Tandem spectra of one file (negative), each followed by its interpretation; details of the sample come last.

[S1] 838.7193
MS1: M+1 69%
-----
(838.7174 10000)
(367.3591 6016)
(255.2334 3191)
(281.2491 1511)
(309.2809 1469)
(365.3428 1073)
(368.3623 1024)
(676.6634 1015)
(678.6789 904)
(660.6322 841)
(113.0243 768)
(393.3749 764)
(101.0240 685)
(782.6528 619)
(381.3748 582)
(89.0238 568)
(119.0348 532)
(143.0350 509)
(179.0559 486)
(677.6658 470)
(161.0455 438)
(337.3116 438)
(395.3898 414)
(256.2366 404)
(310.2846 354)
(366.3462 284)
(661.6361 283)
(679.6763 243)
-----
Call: Tentative composition C50H96NO8-. Retention time: 843 s.
Annotated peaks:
- 838.7174: C50H96NO8- (precursor)
- 782.6528: C46H88NO8-
- 679.6763: C48H87O-
- 678.6789: C44H88NO3-
- 676.6634: C44H86NO3-
- 660.6322: C43H82NO3-
- 395.3898: C26H51O2-
- 393.3749: C26H49O2-
- 381.3748: C25H49O2-
- 367.3591: C24H47O2-
- 365.3428: C24H45O2-
- 337.3116: C22H41O2-
- 309.2809: C20H37O2-
- 281.2491: C18H33O2-
- 255.2334: C16H31O2-
- 179.0559: C6H11O6-
- 161.0455: C6H9O5-
- 143.0350: C6H7O4-
- 119.0348: C4H7O4-
- 113.0243: C5H5O3-
- 101.0240: C4H5O3-
- 89.0238: C3H5O3-

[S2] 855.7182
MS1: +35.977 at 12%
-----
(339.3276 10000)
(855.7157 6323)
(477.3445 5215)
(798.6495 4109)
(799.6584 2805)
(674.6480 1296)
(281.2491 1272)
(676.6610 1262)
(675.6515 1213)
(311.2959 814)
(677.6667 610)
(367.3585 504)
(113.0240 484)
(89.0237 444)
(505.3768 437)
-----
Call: Probably HexCer 44:1;O3, C50H97NO9, as [M-H]-. What was isolated is the M+1 isotope of that ion. Retention time: 841 s.

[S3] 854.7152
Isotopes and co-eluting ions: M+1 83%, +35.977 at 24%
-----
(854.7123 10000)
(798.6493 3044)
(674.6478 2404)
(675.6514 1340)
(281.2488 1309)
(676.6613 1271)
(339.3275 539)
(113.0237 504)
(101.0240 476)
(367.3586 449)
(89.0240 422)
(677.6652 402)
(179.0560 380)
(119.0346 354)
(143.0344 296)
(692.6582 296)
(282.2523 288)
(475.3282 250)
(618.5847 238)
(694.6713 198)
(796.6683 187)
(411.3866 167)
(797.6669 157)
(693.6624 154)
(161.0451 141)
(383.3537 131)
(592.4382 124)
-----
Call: Likely formula C50H97NO9 ([M-H]-, ion C50H96NO9-). Retention time: 841 s.
Annotated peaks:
- 854.7123: C50H96NO9- (precursor)
- 798.6493: C46H88NO9-
- 796.6683: C47H90NO8-
- 694.6713: C44H88NO4-
- 692.6582: C44H86NO4-
- 676.6613: C44H86NO3-
- 674.6478: C44H84NO3-
- 618.5847: C40H76NO3-
- 592.4382: C31H62NO9-
- 475.3282: C25H47O8-
- 411.3866: C26H51O3-
- 383.3537: C24H47O3-
- 367.3586: C24H47O2-
- 339.3275: C22H43O2-
- 281.2488: C18H33O2-
- 179.0560: C6H11O6-
- 161.0451: C6H9O5-
- 143.0344: C6H7O4-
- 119.0346: C4H7O4-
- 113.0237: C5H5O3-
- 101.0240: C4H5O3-
- 89.0240: C3H5O3-

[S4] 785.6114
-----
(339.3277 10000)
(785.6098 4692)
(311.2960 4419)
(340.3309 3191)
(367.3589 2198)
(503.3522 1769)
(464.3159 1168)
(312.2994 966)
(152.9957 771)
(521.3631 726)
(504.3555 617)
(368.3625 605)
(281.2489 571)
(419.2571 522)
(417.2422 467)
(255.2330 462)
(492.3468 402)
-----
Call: Likely formula C45H87O8P ([M-H]-, ion C45H86O8P-). Likely class: Glycerophospholipids. Retention time: 845 s.
Annotated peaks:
- 785.6098: C45H86O8P- (precursor)
- 521.3631: C27H54O7P-
- 503.3522: C27H52O6P-
- 367.3589: C24H47O2-
- 339.3277: C22H43O2-
- 311.2960: C20H39O2-
- 281.2489: C18H33O2-
- 255.2330: C16H31O2-
- 152.9957: C3H6O5P-

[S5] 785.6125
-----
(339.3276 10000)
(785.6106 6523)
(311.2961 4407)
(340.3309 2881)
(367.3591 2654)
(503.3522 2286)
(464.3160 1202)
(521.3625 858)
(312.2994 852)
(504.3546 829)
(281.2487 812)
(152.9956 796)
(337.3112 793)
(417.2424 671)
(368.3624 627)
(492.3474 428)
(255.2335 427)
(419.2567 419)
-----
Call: Likely formula C45H87O8P ([M-H]-, ion C45H86O8P-). Likely class: Glycerophospholipids. Retention time: 842 s.
Annotated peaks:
- 785.6106: C45H86O8P- (precursor)
- 521.3625: C27H54O7P-
- 503.3522: C27H52O6P-
- 367.3591: C24H47O2-
- 339.3276: C22H43O2-
- 337.3112: C22H41O2-
- 311.2961: C20H39O2-
- 281.2487: C18H33O2-
- 255.2335: C16H31O2-
- 152.9956: C3H6O5P-

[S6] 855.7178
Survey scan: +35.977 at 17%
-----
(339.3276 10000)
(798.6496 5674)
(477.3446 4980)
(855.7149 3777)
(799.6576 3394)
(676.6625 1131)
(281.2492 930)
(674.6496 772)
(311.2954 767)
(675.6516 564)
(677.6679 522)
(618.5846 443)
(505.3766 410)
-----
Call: Probably HexCer 44:1;O3, C50H97NO9, as [M-H]-. What was isolated is the M+1 isotope of that ion. Retention time: 843 s.

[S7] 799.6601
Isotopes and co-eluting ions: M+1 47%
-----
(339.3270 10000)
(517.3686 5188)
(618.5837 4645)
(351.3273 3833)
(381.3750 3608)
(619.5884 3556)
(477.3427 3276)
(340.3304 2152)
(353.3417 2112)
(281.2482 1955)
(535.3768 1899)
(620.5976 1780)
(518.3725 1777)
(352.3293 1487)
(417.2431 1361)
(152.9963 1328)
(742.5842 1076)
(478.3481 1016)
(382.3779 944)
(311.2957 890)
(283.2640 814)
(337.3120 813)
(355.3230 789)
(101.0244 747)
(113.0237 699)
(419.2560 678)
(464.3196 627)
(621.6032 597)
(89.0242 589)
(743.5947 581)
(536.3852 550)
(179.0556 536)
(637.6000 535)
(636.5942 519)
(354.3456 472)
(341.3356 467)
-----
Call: Neutral losses: C6H12O6 to 619.5884. Retention time: 845 s.

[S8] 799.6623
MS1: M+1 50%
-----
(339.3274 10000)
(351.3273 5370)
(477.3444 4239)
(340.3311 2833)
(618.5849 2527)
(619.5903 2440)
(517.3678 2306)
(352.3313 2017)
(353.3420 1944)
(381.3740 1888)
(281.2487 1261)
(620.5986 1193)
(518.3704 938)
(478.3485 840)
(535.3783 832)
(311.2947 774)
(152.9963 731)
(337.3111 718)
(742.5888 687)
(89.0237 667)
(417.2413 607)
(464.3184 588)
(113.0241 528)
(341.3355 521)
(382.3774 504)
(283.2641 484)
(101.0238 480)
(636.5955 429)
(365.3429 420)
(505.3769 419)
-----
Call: Neutral losses: C6H12O6 to 619.5903. Retention time: 843 s.

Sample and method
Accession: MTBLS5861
